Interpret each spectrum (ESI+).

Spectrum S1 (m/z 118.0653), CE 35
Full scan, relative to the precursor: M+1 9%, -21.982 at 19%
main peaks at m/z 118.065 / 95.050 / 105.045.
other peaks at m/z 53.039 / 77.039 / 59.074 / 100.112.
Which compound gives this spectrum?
Best ion formula, uncertain: C8H8N+. Eluted at 956 s.

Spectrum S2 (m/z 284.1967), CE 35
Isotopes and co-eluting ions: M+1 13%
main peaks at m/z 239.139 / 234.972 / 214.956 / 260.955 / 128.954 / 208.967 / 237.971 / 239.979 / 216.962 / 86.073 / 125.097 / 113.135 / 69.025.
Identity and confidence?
Reads as inorganic or metal-containing ion. A better scan would help confirm this. (p = 0.78). Eluted at 952 s.

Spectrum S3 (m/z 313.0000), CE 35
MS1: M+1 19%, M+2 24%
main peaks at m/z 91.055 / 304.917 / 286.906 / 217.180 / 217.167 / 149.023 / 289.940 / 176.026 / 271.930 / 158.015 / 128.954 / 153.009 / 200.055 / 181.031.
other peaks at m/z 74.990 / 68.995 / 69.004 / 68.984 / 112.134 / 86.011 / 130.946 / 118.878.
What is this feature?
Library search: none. No confident formula. Low-mass fragments fit 149.023 C8H5O3+, 91.055 C7H7+. Eluted at 946 s.

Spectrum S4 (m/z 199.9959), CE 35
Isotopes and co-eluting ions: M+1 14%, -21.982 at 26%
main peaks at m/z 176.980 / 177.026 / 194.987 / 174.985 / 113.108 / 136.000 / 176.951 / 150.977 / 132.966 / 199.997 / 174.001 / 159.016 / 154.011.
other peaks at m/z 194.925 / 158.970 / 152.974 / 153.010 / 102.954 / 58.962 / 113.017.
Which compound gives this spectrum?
Reads as inorganic or metal-containing ion. (p = 0.80). Eluted at 950 s.

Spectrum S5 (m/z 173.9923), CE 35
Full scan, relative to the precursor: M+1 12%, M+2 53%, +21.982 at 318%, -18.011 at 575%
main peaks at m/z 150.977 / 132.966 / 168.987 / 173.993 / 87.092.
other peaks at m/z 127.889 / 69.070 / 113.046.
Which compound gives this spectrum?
Reads as inorganic or metal-containing ion. (p = 0.80). Eluted at 945 s.

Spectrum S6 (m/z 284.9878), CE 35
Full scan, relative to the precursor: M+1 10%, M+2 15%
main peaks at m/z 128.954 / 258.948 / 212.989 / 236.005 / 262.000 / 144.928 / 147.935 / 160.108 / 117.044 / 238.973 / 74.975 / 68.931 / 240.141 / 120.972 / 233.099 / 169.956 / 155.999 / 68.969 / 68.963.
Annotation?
Reads as inorganic or metal-containing ion. A better scan would help confirm this. (p = 0.78). Eluted at 945 s.

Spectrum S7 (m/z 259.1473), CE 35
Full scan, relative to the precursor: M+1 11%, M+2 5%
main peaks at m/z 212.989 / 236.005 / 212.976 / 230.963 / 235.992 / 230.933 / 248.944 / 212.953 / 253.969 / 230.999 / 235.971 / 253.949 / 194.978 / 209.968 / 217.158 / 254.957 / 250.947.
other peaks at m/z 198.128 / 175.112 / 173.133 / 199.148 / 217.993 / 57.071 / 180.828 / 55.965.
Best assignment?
Reads as inorganic or metal-containing ion. A better scan would help confirm this. (p = 0.78). Eluted at 954 s.

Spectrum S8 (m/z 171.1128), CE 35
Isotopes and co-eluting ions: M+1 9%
main peaks at m/z 171.113 [C8H15N2O2+ precursor] / 125.108 [C7H13N2+] / 89.072 [C3H9N2O+] / 72.045 [C3H6NO+].
other peaks at m/z 148.944 / 83.086 [C6H11+] / 86.061 [C4H8NO+] / 154.087 [C8H12NO2+] / 130.933 / 166.954.
Identity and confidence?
C8H15N2O2+; most likely C8H14N2O2 as [M+H]+. No structure assigned. Class: Carboxylic acids and derivatives. (p = 0.83). Eluted at 957 s.

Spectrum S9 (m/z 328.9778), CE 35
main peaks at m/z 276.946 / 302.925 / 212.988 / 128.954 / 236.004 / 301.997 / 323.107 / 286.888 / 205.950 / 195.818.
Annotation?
Reads as inorganic or metal-containing ion. (p = 0.80). Eluted at 953 s.

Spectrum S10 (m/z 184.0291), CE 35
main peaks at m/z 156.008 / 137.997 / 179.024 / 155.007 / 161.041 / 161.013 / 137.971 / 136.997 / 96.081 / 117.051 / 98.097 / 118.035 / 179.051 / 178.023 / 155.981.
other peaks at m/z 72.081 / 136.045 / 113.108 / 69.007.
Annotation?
Reads as iron adduct ion (FeC6H12N2O+). (p = 0.80) The spectrum may be mixed. Eluted at 954 s.

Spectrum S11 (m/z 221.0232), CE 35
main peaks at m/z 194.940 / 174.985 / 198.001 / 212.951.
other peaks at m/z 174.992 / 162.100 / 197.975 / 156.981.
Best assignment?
Reads as inorganic or metal-containing ion. (p = 0.80) The spectrum may be mixed. Eluted at 947 s.

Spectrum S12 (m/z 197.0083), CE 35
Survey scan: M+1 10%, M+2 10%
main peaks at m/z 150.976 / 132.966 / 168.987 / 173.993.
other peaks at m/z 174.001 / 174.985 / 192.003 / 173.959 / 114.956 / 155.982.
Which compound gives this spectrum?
Reads as inorganic or metal-containing ion. (p = 0.80). Eluted at 949 s.

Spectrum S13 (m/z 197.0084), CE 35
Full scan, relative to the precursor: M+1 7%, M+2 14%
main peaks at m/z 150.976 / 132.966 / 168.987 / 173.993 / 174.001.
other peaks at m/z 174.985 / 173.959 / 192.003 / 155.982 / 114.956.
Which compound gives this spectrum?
Reads as inorganic or metal-containing ion. (p = 0.80). Eluted at 960 s.

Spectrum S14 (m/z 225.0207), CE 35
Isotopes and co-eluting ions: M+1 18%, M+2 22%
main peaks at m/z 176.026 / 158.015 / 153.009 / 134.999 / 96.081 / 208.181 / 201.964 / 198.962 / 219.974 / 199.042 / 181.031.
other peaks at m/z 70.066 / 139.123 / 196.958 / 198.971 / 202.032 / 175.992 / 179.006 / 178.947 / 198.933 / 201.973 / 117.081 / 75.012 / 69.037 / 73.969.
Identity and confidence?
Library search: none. No confident formula. Neutral losses: CO2 to 181.031. Eluted at 956 s.

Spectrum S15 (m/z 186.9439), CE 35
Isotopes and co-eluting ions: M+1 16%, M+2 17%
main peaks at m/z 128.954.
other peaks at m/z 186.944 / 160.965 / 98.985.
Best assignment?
Reads as inorganic or metal-containing ion. (p = 0.80). Eluted at 949 s.

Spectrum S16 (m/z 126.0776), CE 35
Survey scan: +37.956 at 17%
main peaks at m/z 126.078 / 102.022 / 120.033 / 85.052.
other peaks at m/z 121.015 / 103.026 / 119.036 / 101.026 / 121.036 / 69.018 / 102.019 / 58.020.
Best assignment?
The ion is C4H8N5+. Eluted at 957 s.

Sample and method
Mass spectrometer: Q Exactive
Study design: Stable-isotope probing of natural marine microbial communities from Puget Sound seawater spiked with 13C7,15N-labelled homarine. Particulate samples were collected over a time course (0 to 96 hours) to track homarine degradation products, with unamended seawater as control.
Run details: run type: standard; method: HILIC positive mode DDA; material: standard mix of compounds in water; sample source: Standards; chromatography: HILIC; SeQuant ZIC- pHILIC (150 x 2.1mm,5um)
Title: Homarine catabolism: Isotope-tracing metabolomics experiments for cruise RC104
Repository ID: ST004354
